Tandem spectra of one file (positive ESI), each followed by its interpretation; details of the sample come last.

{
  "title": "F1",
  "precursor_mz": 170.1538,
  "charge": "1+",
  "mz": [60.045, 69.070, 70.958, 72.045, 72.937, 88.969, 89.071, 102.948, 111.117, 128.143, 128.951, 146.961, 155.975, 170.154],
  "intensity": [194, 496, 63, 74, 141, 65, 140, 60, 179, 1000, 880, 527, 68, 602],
  "label": ["C2H6NO+", "C5H9+", "", "C3H6NO+", "", "", "", "", "C8H15+", "C8H18N+", "", "", "", "C10H20NO+ (precursor)"]
}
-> Ion formula probably C10H20NO+. This scan alone may not settle the call. Confidence 0.69. Retention 709 s.

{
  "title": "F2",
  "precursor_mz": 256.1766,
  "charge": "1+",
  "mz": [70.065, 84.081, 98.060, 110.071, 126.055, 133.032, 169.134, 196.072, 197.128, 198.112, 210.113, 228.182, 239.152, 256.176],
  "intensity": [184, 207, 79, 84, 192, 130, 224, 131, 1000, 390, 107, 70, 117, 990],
  "label": ["C4H8N+", "C5H10N+", "C5H8NO+", "C5H8N3+", "C6H8NO2+", "", "C9H17N2O+", "", "C10H17N2O2+", "", "", "C10H22N5O+", "", "C11H22N5O2+ (precursor)"]
}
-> Likely formula C11H21N5O2 ([M+H]+, ion C11H22N5O2+). This scan alone may not settle the call. Confidence 0.83. Retention 28 s.
Ranked candidates for C11H21N5O2 [M+H]+: CC(C)C1NC(=O)C(CCCNC(=N)N)NC1=O (in silico) (15%) | something else (85%)

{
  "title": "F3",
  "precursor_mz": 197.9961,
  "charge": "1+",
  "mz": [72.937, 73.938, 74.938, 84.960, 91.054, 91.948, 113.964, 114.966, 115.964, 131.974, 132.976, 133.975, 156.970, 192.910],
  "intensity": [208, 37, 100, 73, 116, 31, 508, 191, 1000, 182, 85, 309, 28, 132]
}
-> Reads as inorganic or metal-containing ion. Confidence 0.80. Retention 718 s.

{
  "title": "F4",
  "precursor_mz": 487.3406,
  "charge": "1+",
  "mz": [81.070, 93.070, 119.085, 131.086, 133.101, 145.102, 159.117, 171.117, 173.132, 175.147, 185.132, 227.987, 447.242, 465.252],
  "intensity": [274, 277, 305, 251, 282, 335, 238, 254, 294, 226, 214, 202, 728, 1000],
  "label": ["C6H9+", "C7H9+", "C9H11+", "C10H11+", "C10H13+", "C11H13+", "C12H15+", "C13H15+", "C13H17+", "C13H19+", "C14H17+", "", "", ""]
}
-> Ion formula probably C30H47O5+. Confidence 0.74. Retention 270 s.

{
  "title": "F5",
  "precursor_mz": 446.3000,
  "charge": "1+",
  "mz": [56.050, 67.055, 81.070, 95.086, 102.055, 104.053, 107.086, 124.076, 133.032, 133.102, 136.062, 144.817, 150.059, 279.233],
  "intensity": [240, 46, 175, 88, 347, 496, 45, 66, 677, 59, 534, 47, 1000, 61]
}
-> Small ions: 124.076 C7H10NO+, 102.055 C4H8NO2+, 95.086 C7H11+, 81.070 C6H9+, 56.050 C3H6N+. No formula scored well. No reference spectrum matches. Retention 237 s.

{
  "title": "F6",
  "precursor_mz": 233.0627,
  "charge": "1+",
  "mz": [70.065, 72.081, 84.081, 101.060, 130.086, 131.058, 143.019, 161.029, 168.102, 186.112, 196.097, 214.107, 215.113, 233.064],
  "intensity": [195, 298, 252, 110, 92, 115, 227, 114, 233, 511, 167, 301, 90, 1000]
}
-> Small ions: 101.060 C5H9O2+. No formula scored well. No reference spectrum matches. Retention 17 s.

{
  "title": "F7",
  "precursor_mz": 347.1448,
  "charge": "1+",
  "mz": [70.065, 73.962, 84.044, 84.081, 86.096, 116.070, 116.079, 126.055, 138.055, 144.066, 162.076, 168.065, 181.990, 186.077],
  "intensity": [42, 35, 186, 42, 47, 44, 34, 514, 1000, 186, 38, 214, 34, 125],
  "label": ["C4H8N+", "", "C4H6NO+", "C5H10N+", "C5H12N+", "C5H10NO2+", "", "C6H8NO2+", "C7H8NO2+", "C6H10NO3+", "", "C8H10NO3+", "", "C8H12NO4+"]
}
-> [M+H-H2O]+ of C14H24N2O9; probably (NAM)-A, CC(=O)NC1C(O)OC(CO)C(O)C1OC(C)C(=O)NC(C)C(=O)O or a near isomer. Confidence 0.77. Retention 130 s.
Ranked candidates for C14H24N2O9 [M+H-H2O]+: (NAM)-A, CC(=O)NC1C(O)OC(CO)C(O)C1OC(C)C(=O)NC(C)C(=O)O (33%) | something else (67%)

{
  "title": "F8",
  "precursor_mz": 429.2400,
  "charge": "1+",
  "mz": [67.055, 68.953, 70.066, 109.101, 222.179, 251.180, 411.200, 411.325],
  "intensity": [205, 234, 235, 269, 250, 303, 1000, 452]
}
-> Small ions: 109.101 C8H13+, 70.066 C4H8N+, 67.055 C5H7+. Possible markers: 70.066 (proline immonium). No formula scored well. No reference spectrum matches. Retention 308 s.

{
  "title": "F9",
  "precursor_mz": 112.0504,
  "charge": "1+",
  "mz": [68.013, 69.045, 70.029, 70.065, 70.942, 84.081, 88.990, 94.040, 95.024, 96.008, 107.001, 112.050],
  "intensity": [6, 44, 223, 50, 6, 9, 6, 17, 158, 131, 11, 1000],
  "label": ["", "C3H5N2+", "C3H4NO+", "", "", "", "", "C4H4N3+", "C4H3N2O+", "", "", "C4H6N3O+ (precursor)"]
}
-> [M+H]+ of C4H5N3O, probably Cytosine, N=c1ccnc(O)[nH]1. Confidence 0.73. Retention 21 s.
Ranked candidates for C4H5N3O [M+H]+: Cytosine, N=c1ccnc(O)[nH]1 (73%) | Isocytosine, Nc1nc(=O)cc[nH]1 (4%) | something else (23%)

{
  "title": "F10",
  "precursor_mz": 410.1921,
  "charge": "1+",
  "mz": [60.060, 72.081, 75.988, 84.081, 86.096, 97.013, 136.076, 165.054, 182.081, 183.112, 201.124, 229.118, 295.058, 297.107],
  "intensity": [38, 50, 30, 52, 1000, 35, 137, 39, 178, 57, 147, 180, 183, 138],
  "label": ["", "C4H10N+", "", "C5H10N+", "C5H12N+", "", "C8H10NO+", "", "C9H12NO3+", "C9H15N2O2+", "C9H17N2O3+", "C10H17N2O4+", "", "C13H17N2O6+"]
}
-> [M+H]+ of C19H27N3O7; a weak lead is Ile-Asp-Tyr, CCC(C)C(N)C(=O)NC(CC(=O)O)C(=O)NC(Cc1ccc(O)cc1)C(=O)O or something close to it. Confidence 0.52. Retention 130 s.
Ranked candidates for C19H27N3O7 [M+H]+: Leu-Asp-Tyr, CC(C)CC(N)C(=O)NC(CC(=O)O)C(=O)NC(Cc1ccc(O)cc1)C(=O)O (17%) | Ile-Asp-Tyr, CCC(C)C(N)C(=O)NC(CC(=O)O)C(=O)NC(Cc1ccc(O)cc1)C(=O)O (10%) | something else (73%)

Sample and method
Sample origin: Mus musculus
Instrument: Q Exactive
Study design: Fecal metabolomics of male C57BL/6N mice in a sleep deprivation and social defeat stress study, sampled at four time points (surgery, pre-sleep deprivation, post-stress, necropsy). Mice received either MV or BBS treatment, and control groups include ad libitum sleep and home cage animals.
Extract: methanol-water (1:1)
Time: pre sleep deprivation
Latitude and longitude as deposited: 42.06 N, 87.67 W
Strain: C57BL/6N
Material: stool
Treatment: MV
Sleep: sleep deprivation
Method: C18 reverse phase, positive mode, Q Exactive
Data set: ONR Primary - Stool
